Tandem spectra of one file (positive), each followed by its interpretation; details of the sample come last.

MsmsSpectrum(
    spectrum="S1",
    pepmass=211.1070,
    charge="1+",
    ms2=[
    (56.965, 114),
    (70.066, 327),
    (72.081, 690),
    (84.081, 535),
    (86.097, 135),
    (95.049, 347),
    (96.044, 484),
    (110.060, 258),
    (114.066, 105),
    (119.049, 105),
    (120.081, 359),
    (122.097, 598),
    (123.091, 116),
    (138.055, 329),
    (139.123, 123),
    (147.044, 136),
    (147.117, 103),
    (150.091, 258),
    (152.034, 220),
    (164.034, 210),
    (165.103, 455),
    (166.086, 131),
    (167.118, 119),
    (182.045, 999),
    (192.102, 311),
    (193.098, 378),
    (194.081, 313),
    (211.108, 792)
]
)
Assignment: Best ion formula, uncertain: C10H15N2O3+. (p = 0.89). tR 1.4 min.
Annotated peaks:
  m/z 211.108 C10H15N2O3+ precursor
  m/z 194.081 C10H12NO3+ (NH3 lost)
  m/z 193.098 C10H13N2O2+ (H2O lost)
  m/z 167.118 C9H15N2O+ (CO2 lost)
  m/z 166.086 C9H12NO2+ (CH3NO lost)
  m/z 165.103 C9H13N2O+ (CH2O2 lost)
  m/z 152.034 C7H6NO3+ (C3H9N lost)
  m/z 150.091 C9H12NO+ (CH3NO2 lost)
  m/z 147.044 C9H7O2+ (CH8N2O lost)
  m/z 139.123 C8H15N2+ (C2O3 lost)
  m/z 138.055 C7H8NO2+ (C3H7NO lost)
  m/z 123.091 C7H11N2+ (C3H4O3 lost)
  m/z 122.097 C8H12N+ (C2H3NO3 lost)
  m/z 120.081 C8H10N+ (C2H5NO3 lost)
  m/z 119.049 C8H7O+ (C2H8N2O2 lost)
  m/z 110.060 C6H8NO+ (C4H7NO2 lost)
  m/z 96.044 C5H6NO+ (C5H9NO2 lost)
  m/z 95.049 C6H7O+ (C4H8N2O2 lost)
  m/z 86.097 C5H12N+ (C5H3NO3 lost)
  m/z 84.081 C5H10N+ (C5H5NO3 lost)
  m/z 72.081 C4H10N+ (C6H5NO3 lost)
  m/z 70.066 C4H8N+ (C6H7NO3 lost)

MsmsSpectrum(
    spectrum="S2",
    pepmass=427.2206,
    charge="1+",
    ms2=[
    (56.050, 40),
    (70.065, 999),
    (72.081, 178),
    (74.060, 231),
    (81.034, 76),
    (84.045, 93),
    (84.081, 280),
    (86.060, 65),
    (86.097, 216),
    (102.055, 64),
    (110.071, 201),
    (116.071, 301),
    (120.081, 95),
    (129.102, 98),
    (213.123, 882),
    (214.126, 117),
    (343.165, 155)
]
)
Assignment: Small ions: 120.081 C8H10N+, 116.071 C5H10NO2+, 102.055 C4H8NO2+, 86.097 C5H12N+, 86.060 C4H8NO+, 84.081 C5H10N+, 84.045 C4H6NO+, 81.034 C5H5O+, 74.060 C3H8NO+, 72.081 C4H10N+, 70.065 C4H8N+. Formula: undetermined. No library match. tR 1.5 min.

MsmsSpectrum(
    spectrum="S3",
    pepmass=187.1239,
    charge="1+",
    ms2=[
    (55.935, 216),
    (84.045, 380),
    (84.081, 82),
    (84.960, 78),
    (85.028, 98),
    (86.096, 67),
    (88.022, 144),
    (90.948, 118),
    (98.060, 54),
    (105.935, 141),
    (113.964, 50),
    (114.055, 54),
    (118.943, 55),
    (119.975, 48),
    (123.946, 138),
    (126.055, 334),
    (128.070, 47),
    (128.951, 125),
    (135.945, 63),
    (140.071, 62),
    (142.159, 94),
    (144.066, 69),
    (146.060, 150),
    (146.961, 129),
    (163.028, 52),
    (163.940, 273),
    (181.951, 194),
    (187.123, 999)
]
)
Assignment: Best ion formula, uncertain: C12H15N2+. This spectrum alone may not be enough to confirm it. Some main peaks are unassigned, so the spectrum may be mixed. tR 1.1 min.

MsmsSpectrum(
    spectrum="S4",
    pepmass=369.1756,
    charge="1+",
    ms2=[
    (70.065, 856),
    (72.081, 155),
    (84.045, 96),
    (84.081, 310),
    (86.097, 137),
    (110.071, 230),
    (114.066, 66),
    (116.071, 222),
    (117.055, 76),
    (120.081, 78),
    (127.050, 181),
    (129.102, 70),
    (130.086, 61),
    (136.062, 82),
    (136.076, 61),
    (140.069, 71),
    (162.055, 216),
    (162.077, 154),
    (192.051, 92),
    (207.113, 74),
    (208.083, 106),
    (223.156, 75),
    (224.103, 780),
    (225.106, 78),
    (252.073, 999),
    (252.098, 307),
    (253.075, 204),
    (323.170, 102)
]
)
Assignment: Losses from the precursor: CH2O2 to 323.170. Small ions: 127.050 C5H7N2O2+, 120.081 C8H10N+, 117.055 C5H9O3+, 116.071 C5H10NO2+, 86.097 C5H12N+, 84.081 C5H10N+, 84.045 C4H6NO+, 72.081 C4H10N+, 70.065 C4H8N+. Formula: undetermined. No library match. tR 0.7 min.

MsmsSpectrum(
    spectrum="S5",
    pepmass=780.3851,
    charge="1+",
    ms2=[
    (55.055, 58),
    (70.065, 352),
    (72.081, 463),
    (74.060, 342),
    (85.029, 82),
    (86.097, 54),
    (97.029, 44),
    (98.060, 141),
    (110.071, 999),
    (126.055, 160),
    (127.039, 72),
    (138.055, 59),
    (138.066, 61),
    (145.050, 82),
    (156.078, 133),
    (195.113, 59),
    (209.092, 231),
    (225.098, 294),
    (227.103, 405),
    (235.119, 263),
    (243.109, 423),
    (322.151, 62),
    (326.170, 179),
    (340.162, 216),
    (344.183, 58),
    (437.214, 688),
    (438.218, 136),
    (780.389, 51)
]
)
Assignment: Best ion formula, uncertain: C34H54N9O12+. (p = 0.69). tR 1.6 min.
Chance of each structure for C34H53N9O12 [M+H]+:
  CC(=O)NC(C(=O)NC(C(=O)NC(C(=O)N1CCCC1C(=O)N1CCCC1C(=O)NC(Cc1cnc[nH]1)C(=O)NC(CO)C(=O)O)C(C)C)C(C)O)C(C)O (in silico), p=0.16
  not listed, p=0.84
Annotated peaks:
  m/z 780.389 C34H54N9O12+ precursor
  m/z 235.119 C11H15N4O2+
  m/z 227.103 C10H15N2O4+
  m/z 209.092 C10H13N2O3+
  m/z 195.113 C10H15N2O2+
  m/z 156.078 C6H10N3O2+
  m/z 145.050 C6H9O4+
  m/z 138.066 C6H8N3O+
  m/z 138.055 C7H8NO2+
  m/z 127.039 C6H7O3+
  m/z 126.055 C6H8NO2+
  m/z 110.071 C5H8N3+
  m/z 98.060 C5H8NO+
  m/z 97.029 C5H5O2+
  m/z 86.097 C5H12N+
  m/z 85.029 C4H5O2+
  m/z 74.060 C3H8NO+
  m/z 72.081 C4H10N+
  m/z 70.065 C4H8N+
  m/z 55.055 C4H7+

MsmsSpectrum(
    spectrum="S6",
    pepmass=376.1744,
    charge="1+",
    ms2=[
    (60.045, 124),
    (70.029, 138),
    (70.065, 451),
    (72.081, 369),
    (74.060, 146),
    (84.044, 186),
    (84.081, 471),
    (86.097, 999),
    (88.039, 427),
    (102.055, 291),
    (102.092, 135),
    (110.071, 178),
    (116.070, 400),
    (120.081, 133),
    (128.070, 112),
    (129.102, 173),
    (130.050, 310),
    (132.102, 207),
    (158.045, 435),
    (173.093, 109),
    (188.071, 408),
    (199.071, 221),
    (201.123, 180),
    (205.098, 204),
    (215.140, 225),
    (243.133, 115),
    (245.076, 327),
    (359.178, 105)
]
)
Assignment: Small ions: 130.050 C5H8NO3+, 120.081 C8H10N+, 116.070 C5H10NO2+, 102.092 C5H12NO+, 102.055 C4H8NO2+, 88.039 C3H6NO2+, 86.097 C5H12N+, 84.081 C5H10N+, 84.044 C4H6NO+, 74.060 C3H8NO+, 72.081 C4H10N+, 70.065 C4H8N+, 70.029 C3H4NO+, 60.045 C2H6NO+. Formula: undetermined. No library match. tR 1.5 min.

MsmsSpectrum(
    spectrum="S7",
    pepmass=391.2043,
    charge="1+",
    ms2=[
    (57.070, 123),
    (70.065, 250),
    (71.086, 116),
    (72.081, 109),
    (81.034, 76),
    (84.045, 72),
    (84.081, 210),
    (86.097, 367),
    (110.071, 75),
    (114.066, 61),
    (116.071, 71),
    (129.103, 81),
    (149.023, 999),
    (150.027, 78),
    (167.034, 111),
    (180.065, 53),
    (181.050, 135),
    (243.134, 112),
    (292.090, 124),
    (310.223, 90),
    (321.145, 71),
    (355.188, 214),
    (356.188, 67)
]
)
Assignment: Small ions: 129.103 C6H13N2O+, 116.071 C5H10NO2+, 86.097 C5H12N+, 84.081 C5H10N+, 84.045 C4H6NO+, 81.034 C5H5O+, 72.081 C4H10N+, 71.086 C5H11+, 70.065 C4H8N+, 57.070 C4H9+. Formula: undetermined. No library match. tR 0.7 min.

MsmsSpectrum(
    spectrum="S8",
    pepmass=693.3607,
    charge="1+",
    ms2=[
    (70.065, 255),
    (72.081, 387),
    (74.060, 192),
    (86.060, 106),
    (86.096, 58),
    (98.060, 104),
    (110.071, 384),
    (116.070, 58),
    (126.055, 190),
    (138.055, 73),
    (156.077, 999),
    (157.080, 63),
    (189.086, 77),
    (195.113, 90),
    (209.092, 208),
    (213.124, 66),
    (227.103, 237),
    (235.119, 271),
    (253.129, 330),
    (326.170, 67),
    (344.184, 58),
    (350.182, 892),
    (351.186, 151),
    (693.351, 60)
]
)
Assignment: Best ion formula, uncertain: C31H49N8O10+. (p = 0.82). tR 1.6 min.
Annotated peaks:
  m/z 693.351 C31H49N8O10+ precursor
  m/z 235.119 C11H15N4O2+
  m/z 213.124 C10H17N2O3+
  m/z 209.092 C10H13N2O3+
  m/z 195.113 C10H15N2O2+
  m/z 189.086 C7H13N2O4+
  m/z 156.077 C6H10N3O2+
  m/z 138.055 C7H8NO2+
  m/z 126.055 C6H8NO2+
  m/z 116.070 C5H10NO2+
  m/z 110.071 C5H8N3+
  m/z 98.060 C5H8NO+
  m/z 86.096 C5H12N+
  m/z 86.060 C4H8NO+
  m/z 74.060 C3H8NO+
  m/z 72.081 C4H10N+
  m/z 70.065 C4H8N+

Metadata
Source: Mus musculus
Instrument: Q Exactive
Study design: Untargeted metabolomics of mice exposed to sleep disruption.
Preparation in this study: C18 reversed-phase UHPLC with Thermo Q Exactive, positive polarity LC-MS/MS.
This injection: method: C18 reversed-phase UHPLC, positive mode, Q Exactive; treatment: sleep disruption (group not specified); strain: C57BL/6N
Study: ONR MouseStudy
Tags: Sleep disruption
MassIVE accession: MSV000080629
